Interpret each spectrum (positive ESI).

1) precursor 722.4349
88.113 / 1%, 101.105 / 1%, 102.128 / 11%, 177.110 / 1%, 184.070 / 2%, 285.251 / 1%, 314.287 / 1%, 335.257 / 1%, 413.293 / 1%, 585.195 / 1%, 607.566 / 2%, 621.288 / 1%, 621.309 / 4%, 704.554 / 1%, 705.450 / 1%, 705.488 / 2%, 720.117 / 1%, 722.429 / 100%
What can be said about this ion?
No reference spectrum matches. No confident formula. Fragments with one fitting formula: 102.128 C6H16N+, 88.113 C5H14N+. Retention time: 5.1 min.

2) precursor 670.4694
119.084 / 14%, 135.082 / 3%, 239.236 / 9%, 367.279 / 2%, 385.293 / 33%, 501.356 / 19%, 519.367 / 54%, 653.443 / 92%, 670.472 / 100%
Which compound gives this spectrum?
Tentative composition C40H64NO7+. (p = 0.62). Retention time: 5.2 min.
Peaks: 670.472 = C40H64NO7+ precursor; 653.443 = C40H61O7+ loss of NH3; 519.367 = C31H51O6+ loss of C9H13NO; 501.356 = C31H49O5+ loss of C9H15NO2; 385.293 = C22H41O5+; 239.236 = C16H31O+; 119.084 = C9H11+

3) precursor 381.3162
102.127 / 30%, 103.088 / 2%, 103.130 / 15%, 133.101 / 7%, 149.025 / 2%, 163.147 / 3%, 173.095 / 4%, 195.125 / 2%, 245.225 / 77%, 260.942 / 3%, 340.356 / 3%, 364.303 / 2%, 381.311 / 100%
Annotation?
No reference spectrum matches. No confident formula. Fragments with one fitting formula: 133.101 C10H13+, 102.127 C6H16N+. Retention time: 5.1 min.

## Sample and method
Species: Mus musculus
Sample metadata: time: 24 weeks of age; material: sciatic nerve; strain: C57BL/6; treatment: high-fat diet, diet reversed to control
Study: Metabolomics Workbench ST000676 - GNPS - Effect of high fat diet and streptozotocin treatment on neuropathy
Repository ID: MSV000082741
